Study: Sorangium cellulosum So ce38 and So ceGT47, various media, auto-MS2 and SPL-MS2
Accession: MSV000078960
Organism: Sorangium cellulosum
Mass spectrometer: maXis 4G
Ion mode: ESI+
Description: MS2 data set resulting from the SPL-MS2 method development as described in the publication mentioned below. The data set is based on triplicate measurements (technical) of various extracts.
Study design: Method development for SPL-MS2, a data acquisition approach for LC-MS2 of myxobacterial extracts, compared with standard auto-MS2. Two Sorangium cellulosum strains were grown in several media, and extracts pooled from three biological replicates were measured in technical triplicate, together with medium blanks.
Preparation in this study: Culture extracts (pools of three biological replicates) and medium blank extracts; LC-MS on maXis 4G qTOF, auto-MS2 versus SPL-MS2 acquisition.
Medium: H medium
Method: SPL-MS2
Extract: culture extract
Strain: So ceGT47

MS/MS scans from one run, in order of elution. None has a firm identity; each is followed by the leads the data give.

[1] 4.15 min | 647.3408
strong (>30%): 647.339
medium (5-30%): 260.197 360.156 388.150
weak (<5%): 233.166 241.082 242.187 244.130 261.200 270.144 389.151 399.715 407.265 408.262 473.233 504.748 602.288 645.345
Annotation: Losses from the precursor: C2H7N to 602.288.

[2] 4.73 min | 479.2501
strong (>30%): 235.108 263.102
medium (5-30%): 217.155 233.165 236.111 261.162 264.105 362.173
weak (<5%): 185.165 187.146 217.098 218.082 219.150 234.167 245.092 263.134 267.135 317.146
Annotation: Tentatively Asp-Phe-Val-Val, CC(C)C(NC(=O)C(NC(=O)C(Cc1ccccc1)NC(=O)C(N)CC(=O)O)C(C)C)C(=O)O or a related isomer (C23H34N4O7, [M+H]+). Class: Polypeptides. Confidence 0.64.
Ranked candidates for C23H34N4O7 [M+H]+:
- Asp-Phe-Val-Val, CC(C)C(NC(=O)C(NC(=O)C(Cc1ccccc1)NC(=O)C(N)CC(=O)O)C(C)C)C(=O)O 64%
- none of these 36%
Annotated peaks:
- 217.155 = C10H21N2O3+
- 219.150 = C13H19N2O+
- 233.165 = C14H21N2O+
- 235.108 = C12H15N2O3+
- 245.092 = C13H13N2O3+
- 261.162 = C15H21N2O2+
- 263.102 = C13H15N2O4+
- 362.173 = C18H24N3O5+ loss of C5H11NO2

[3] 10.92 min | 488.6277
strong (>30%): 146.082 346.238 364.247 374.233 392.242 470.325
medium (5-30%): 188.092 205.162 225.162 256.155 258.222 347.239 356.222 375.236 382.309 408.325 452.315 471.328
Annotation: Fragments with one fitting formula: 146.082 C6H12NO3+.

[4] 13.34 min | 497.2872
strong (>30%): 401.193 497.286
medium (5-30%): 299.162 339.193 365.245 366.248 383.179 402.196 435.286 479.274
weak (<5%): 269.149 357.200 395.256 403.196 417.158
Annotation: Likely formula C28H42O6 ([M+Na]+, ion C28H42NaO6+). Confidence 0.75.
Annotated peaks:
- 269.149 = C16H22NaO2+
- 365.245 = C23H34NaO2+ loss of C5H8O4
- 435.286 = C27H40NaO3+ loss of CH2O3
- 479.274 = C28H40NaO5+ loss of H2O
- 497.286 = precursor
